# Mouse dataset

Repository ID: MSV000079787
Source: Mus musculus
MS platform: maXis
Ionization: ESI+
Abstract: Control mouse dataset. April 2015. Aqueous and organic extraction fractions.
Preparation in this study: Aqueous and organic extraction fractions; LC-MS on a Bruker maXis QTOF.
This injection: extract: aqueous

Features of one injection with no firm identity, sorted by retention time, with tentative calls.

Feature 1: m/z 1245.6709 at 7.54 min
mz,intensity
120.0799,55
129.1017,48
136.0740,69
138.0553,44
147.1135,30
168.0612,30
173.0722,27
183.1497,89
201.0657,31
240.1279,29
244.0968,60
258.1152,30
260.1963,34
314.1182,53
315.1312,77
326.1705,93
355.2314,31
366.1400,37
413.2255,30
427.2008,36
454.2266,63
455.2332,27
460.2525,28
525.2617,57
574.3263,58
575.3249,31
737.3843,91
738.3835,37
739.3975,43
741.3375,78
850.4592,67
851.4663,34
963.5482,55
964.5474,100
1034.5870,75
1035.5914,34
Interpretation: Small ions: 129.1017 C6H13N2O+, 120.0799 C8H10N+. Possible markers: 120.0799 (phenylalanine immonium).

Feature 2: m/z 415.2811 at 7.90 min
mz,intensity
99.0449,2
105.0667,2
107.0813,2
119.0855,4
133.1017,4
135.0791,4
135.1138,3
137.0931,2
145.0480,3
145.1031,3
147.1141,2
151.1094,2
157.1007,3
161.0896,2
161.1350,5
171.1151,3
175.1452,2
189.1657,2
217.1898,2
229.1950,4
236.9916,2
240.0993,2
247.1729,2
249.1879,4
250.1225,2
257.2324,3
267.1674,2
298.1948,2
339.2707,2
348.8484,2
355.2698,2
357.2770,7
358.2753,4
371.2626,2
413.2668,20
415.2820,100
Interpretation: Tentative composition C24H40NaO4+.

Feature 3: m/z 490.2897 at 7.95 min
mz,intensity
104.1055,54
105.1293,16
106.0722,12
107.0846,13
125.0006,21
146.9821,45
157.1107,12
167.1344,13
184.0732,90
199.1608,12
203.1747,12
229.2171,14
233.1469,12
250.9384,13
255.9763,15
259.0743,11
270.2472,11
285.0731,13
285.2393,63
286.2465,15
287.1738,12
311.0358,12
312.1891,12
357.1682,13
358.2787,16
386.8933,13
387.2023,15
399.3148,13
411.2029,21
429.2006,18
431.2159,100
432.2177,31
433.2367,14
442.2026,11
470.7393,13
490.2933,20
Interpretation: The ion is C22H46NNaO7P+.

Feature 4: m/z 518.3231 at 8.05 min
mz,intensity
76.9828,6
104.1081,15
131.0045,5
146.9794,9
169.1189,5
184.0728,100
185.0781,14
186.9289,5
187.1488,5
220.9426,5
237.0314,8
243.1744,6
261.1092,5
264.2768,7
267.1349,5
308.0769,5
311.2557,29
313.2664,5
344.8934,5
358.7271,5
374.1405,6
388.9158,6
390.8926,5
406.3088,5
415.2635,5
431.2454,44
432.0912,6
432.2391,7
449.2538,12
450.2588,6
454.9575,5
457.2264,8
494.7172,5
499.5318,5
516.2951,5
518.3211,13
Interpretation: A weak lead: LPC 18:3, C26H48NO7P, [M+H]+. Confidence 0.59.
Peak assignments: 184.0728: C5H15NO4P+ | 243.1744: C17H23O+ | 261.1092: C8H22O7P+ | 267.1349: C11H24O5P+ | 311.2557: C19H35O3+ | 518.3211: C26H49NO7P+ (precursor)

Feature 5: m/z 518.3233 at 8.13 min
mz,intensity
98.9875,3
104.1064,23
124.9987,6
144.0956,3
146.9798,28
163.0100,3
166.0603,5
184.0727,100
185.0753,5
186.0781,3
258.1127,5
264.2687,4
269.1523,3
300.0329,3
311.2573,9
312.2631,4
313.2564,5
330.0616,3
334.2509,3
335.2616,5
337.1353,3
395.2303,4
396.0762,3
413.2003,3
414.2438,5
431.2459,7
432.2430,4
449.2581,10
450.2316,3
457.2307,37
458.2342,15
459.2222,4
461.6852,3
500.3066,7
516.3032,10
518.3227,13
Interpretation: Ion C26H49NO7P+, likely [M+H]+ of C26H48NO7P; structure open. Likely class: Glycerophospholipids. Confidence 0.80.
Peak assignments: 104.1064: C5H14NO+ | 124.9987: C2H6O4P+ | 184.0727: C5H15NO4P+ | 264.2687: C18H34N+ | 311.2573: C19H35O3+ | 518.3227: C26H49NO7P+ (precursor)

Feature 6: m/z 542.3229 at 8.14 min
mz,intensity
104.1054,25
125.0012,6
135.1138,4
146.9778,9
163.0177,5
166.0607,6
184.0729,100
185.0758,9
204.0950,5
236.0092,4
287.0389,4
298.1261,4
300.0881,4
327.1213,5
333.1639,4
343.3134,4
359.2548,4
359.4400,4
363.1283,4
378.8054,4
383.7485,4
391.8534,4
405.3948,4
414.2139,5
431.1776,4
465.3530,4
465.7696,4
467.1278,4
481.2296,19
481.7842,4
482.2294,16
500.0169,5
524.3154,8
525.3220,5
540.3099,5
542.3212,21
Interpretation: A weak lead: LPC 20:5, C28H48NO7P, [M+H]+. Confidence 0.65.
Peak assignments: 184.0729: C5H15NO4P+ | 236.0092: C10H7NO4P+ | 359.2548: C23H35O3+ loss of C5H14NO4P | 542.3212: C28H49NO7P+ (precursor)

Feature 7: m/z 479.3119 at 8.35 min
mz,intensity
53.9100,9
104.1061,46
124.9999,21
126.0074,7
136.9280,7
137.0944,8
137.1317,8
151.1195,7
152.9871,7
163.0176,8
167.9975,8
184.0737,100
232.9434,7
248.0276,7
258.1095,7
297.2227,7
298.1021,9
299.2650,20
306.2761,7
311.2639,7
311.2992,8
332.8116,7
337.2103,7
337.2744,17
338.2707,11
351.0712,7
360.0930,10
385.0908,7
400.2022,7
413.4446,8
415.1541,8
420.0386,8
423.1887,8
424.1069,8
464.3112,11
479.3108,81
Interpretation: Small ions: 137.1317 C10H17+, 104.1061 C5H14NO+. Possible markers: 104.1061 (choline).

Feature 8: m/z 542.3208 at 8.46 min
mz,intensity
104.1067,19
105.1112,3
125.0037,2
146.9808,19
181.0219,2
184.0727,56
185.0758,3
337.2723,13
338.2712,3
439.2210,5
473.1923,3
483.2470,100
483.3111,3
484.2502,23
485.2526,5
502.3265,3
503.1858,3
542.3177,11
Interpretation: Likely the lipid LPC 18:2 (C26H50NO7P, [M+Na]+). Confidence 0.79.
Peak assignments: 104.1067: C5H14NO+ | 146.9808: C2H5NaO4P+ | 337.2723: C21H37O3+ | 439.2210: C21H37NaO6P+ loss of C5H13NO | 483.2470: C23H41NaO7P+ loss of C3H9N | 542.3177: C26H50NNaO7P+ (precursor)

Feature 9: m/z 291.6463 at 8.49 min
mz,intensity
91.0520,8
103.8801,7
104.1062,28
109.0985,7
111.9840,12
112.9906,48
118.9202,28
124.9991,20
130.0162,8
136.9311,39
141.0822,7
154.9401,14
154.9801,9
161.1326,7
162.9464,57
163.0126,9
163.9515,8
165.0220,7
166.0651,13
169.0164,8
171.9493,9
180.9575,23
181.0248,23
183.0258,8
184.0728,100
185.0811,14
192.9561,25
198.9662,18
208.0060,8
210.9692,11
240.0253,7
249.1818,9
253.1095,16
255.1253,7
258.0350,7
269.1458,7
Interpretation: Unknown.

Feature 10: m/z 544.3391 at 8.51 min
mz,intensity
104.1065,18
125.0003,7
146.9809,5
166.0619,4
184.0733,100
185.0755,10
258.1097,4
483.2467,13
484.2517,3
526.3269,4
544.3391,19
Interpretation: Likely the lipid LPC 20:4 (C28H50NO7P, [M+H]+). Confidence 0.88.
Peak assignments: 104.1065: C5H14NO+ | 166.0619: C5H13NO3P+ | 184.0733: C5H15NO4P+ | 526.3269: C28H49NO6P+ loss of H2O | 544.3391: C28H51NO7P+ (precursor)

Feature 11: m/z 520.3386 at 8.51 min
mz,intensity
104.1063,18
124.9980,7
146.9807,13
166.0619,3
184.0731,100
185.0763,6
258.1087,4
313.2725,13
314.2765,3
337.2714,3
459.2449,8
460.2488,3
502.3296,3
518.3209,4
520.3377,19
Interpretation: A weak lead: LPC 18:2, C26H50NO7P, [M+H]+. Confidence 0.54.
Peak assignments: 104.1063: C5H14NO+ | 184.0731: C5H15NO4P+ | 258.1087: C8H21NO6P+ | 313.2725: C19H37O3+ | 520.3377: C26H51NO7P+ (precursor)

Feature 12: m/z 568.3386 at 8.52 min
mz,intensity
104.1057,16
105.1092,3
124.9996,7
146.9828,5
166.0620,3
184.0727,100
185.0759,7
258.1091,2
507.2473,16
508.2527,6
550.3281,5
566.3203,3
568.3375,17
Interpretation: Likely the lipid LPC 22:6 (C30H50NO7P, [M+H]+). Confidence 0.81.
Peak assignments: 104.1057: C5H14NO+ | 124.9996: C2H6O4P+ | 146.9828: C4H4O4P+ | 184.0727: C5H15NO4P+ | 550.3281: C30H49NO6P+ loss of H2O | 568.3375: C30H51NO7P+ (precursor)

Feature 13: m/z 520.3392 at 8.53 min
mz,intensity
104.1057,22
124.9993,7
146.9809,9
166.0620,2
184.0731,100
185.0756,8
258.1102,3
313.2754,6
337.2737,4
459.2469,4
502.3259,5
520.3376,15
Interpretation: A weak lead: LPC 18:2, C26H50NO7P, [M+H]+. Confidence 0.54.
Peak assignments: 104.1057: C5H14NO+ | 124.9993: C2H6O4P+ | 184.0731: C5H15NO4P+ | 502.3259: C26H49NO6P+ loss of H2O | 520.3376: C26H51NO7P+ (precursor)

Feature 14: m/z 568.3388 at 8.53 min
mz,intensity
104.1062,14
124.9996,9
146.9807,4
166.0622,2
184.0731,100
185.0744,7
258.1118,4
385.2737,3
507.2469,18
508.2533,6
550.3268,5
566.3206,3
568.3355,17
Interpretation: Likely the lipid LPC 22:6 (C30H50NO7P, [M+H]+). Confidence 0.79.
Peak assignments: 104.1062: C5H14NO+ | 124.9996: C2H6O4P+ | 184.0731: C5H15NO4P+ | 550.3268: C30H49NO6P+ loss of H2O | 568.3355: C30H51NO7P+ (precursor)

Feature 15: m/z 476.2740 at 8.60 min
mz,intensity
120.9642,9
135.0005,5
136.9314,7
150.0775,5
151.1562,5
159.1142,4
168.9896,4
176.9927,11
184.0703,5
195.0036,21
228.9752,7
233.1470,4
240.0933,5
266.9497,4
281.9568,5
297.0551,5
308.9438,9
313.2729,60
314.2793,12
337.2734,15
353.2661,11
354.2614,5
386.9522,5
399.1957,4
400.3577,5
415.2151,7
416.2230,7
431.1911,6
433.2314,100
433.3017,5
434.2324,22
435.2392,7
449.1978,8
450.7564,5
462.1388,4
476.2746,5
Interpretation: A weak lead: LPE 16:0, C21H44NO7P, [M+Na]+. Confidence 0.65.
Peak assignments: 313.2729: C19H37O3+ loss of C2H7NNaO4P | 353.2661: C19H38NaO4+ loss of C2H6NO3P | 433.2314: C19H39NaO7P+ loss of C2H5N | 476.2746: C21H44NNaO7P+ (precursor)

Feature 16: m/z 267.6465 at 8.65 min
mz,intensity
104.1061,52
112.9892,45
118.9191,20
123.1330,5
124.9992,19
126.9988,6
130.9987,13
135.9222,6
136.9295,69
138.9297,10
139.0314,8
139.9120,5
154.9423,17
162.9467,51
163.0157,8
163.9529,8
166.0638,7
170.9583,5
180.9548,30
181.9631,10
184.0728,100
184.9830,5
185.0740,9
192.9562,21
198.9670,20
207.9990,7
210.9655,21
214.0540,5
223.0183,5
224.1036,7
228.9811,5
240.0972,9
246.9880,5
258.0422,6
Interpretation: Likely inorganic or metal-containing ion. This scan alone may not settle the call. Confidence 0.61.
